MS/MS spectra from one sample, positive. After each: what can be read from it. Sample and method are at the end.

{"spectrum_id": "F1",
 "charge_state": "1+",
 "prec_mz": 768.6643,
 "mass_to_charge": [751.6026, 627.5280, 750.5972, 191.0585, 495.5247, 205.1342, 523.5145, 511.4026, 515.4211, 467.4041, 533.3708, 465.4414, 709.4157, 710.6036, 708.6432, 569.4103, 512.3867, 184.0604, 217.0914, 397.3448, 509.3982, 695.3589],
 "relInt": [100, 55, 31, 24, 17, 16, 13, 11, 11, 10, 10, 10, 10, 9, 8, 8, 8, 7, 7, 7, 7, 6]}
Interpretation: Tentative composition C53H86NO2+. A better scan would help confirm this. Some main peaks are unassigned, so the spectrum may be mixed. Observed at 1553 s.

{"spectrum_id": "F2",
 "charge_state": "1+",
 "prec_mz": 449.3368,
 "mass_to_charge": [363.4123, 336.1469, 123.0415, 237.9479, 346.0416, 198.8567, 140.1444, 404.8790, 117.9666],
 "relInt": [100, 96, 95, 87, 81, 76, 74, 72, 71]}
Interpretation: Tentative composition C26H45N2O4+. A better scan would help confirm this. Observed at 1555 s.

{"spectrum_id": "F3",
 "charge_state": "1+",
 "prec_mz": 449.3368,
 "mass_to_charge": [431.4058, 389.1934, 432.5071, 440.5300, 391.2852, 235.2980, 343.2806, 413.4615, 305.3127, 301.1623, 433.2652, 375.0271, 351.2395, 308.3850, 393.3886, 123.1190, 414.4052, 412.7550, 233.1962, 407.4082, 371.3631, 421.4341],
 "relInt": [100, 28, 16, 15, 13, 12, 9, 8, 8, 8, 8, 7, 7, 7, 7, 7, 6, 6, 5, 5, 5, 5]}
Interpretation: Tentative composition C26H45N2O4+. A better scan would help confirm this. Some main peaks are unassigned, so the spectrum may be mixed. Observed at 1555 s.

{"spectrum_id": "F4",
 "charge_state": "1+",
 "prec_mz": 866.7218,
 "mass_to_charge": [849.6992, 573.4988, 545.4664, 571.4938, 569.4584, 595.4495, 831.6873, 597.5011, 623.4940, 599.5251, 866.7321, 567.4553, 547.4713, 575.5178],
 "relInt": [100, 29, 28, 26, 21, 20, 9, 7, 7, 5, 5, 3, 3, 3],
 "label": ["C55H93O6+ (loss of NH3)", "", "", "C34H67O6+", "C37H61O4+", "", "C55H91O5+ (loss of H2O + NH3)", "", "", "C36H71O6+", "C55H96NO6+ precursor", "", "", ""]}
Interpretation: Tentative composition C55H96NO6+. Confidence 0.78. Observed at 1558 s.

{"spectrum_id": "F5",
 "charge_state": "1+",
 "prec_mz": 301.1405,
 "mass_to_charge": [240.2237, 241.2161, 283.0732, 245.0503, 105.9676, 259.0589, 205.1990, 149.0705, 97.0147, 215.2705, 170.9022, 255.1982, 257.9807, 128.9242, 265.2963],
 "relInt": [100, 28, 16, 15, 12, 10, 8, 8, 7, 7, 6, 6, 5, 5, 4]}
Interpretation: Tentative composition C16H22NaO4+. A better scan would help confirm this. Some main peaks are unassigned, so the spectrum may be mixed. Observed at 1561 s.

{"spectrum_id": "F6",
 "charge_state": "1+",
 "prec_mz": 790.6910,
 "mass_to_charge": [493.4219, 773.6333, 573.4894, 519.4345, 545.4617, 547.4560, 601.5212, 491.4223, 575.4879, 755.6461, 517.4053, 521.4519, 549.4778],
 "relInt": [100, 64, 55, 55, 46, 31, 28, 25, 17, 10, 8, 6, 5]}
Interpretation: Composition C49H92NO6+; not identified further. Observed at 1564 s.

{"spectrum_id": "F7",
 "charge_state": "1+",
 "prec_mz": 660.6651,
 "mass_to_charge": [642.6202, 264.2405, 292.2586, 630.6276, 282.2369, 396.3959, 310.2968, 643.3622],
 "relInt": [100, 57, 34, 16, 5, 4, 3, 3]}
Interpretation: Composition C44H86NO2+; not identified further. A better scan would help confirm this. Some main peaks are unassigned, so the spectrum may be mixed. Observed at 1565 s.

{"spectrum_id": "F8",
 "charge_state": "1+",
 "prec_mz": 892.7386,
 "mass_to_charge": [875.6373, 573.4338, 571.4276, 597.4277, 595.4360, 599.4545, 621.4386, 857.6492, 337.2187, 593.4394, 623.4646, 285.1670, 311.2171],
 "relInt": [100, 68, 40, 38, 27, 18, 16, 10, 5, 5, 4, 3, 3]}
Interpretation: Composition C57H98NO6+; not identified further. A better scan would help confirm this. Observed at 1567 s.

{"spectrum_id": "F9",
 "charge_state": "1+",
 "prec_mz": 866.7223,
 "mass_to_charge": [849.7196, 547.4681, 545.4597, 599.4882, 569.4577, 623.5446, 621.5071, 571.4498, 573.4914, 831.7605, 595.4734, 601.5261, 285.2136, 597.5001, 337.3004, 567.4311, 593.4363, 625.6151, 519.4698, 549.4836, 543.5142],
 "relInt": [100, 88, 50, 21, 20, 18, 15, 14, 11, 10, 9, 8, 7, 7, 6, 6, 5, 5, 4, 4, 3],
 "label": ["C55H95NO5+•", "", "C38H59NO+•", "", "C37H61O4+", "", "C38H69O6+", "", "C40H63NO+•", "", "C39H63O4+", "", "", "", "", "", "", "", "", "", ""]}
Interpretation: Composition C55H96NO6+; not identified further. Class: Glycerolipids. A better scan would help confirm this. Confidence 0.93. Observed at 1567 s.

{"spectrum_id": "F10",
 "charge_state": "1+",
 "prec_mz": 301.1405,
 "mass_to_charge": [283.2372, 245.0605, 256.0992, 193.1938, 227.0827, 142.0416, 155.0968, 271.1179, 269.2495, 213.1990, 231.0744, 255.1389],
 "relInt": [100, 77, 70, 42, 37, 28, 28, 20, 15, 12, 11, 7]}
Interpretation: Tentative composition C16H22NaO4+. A better scan would help confirm this. Some main peaks are unassigned, so the spectrum may be mixed. Observed at 1570 s.

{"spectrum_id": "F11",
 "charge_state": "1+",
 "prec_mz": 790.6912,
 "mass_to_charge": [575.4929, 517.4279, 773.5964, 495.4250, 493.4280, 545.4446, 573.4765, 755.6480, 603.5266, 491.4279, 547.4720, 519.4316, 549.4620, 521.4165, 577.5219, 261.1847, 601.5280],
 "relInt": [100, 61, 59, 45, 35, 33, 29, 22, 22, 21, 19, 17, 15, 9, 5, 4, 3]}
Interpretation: Tentative composition C49H92NO6+. A better scan would help confirm this. Observed at 1573 s.

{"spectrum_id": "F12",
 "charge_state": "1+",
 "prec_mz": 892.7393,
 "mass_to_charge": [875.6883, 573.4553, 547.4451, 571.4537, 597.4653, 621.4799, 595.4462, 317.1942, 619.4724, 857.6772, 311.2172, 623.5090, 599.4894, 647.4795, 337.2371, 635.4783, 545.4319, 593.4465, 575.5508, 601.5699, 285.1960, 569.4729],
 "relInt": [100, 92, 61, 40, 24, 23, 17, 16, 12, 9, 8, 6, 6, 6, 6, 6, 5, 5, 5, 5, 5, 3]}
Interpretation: Tentative composition C57H98NO6+. A better scan would help confirm this. Some main peaks are unassigned, so the spectrum may be mixed. Observed at 1576 s.

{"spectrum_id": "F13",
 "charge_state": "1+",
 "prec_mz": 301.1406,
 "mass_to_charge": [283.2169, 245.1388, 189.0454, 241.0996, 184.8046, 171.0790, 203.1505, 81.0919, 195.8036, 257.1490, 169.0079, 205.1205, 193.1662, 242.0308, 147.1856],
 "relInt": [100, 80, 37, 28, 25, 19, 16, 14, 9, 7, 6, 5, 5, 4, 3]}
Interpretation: Tentative composition C16H22NaO4+. A better scan would help confirm this. Some main peaks are unassigned, so the spectrum may be mixed. Observed at 1579 s.

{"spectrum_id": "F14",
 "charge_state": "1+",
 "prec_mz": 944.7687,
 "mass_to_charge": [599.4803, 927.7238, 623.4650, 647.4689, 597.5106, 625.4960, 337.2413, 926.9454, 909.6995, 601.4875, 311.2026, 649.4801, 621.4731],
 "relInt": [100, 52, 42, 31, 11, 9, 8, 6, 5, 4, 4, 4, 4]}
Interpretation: Tentative composition C61H102NO6+. A better scan would help confirm this. Observed at 1585 s.

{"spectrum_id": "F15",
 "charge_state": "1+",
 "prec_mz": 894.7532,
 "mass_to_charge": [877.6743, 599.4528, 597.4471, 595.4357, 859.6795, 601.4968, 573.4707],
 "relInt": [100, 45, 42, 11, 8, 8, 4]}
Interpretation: Tentative composition C57H100NO6+. Some main peaks are unassigned, so the spectrum may be mixed. Observed at 1589 s.

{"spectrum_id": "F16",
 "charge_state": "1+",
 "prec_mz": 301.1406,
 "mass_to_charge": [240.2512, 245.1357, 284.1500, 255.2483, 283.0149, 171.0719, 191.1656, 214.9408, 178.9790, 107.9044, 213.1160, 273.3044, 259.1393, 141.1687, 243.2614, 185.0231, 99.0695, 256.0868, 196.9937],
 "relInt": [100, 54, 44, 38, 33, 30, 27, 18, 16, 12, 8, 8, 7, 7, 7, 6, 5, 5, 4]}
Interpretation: Tentative composition C16H22NaO4+. A better scan would help confirm this. Some main peaks are unassigned, so the spectrum may be mixed. Observed at 1589 s.

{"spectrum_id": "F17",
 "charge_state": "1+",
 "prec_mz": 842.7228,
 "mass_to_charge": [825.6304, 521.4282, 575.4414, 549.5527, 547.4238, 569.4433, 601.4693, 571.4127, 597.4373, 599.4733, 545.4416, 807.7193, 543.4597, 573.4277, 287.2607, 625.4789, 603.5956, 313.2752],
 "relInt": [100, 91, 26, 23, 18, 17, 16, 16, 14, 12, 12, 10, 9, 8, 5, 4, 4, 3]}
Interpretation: Tentative composition C53H96NO6+. Some main peaks are unassigned, so the spectrum may be mixed. Observed at 1590 s.

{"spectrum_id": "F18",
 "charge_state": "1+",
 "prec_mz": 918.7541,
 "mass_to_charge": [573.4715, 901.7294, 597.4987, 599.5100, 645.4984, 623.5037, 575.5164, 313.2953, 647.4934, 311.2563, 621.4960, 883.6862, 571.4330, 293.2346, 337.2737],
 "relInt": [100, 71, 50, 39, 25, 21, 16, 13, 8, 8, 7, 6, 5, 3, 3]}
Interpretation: Composition C59H100NO6+; not identified further. Observed at 1591 s.

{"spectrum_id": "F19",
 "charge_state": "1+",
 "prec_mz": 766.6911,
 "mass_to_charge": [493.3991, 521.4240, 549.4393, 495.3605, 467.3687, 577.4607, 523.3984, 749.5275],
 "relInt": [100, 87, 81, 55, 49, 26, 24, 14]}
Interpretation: Tentative composition C47H92NO6+. A better scan would help confirm this. Some main peaks are unassigned, so the spectrum may be mixed. Observed at 1592 s.

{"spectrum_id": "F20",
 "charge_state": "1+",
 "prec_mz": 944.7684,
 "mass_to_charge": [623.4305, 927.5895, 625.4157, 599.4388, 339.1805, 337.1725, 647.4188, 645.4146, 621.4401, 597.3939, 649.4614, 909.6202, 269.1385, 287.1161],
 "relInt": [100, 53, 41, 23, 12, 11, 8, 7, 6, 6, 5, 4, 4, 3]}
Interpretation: Tentative composition C61H102NO6+. A better scan would help confirm this. Observed at 1594 s.

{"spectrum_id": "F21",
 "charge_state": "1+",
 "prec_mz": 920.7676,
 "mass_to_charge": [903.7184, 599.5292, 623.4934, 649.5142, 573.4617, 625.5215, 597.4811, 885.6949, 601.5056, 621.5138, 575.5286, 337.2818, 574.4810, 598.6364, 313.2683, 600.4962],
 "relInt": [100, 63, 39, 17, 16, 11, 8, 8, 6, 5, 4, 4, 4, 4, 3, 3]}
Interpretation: Tentative composition C59H102NO6+. Observed at 1595 s.

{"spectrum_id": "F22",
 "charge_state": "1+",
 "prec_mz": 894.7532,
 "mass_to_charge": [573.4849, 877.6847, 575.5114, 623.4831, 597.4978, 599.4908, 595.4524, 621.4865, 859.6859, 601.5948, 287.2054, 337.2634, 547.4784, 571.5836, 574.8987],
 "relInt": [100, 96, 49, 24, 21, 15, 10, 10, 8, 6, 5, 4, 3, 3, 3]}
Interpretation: Composition C57H100NO6+; not identified further. Observed at 1599 s.

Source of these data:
Source: Homo sapiens
Mass spectrometer: LTQ Velos ETD
Study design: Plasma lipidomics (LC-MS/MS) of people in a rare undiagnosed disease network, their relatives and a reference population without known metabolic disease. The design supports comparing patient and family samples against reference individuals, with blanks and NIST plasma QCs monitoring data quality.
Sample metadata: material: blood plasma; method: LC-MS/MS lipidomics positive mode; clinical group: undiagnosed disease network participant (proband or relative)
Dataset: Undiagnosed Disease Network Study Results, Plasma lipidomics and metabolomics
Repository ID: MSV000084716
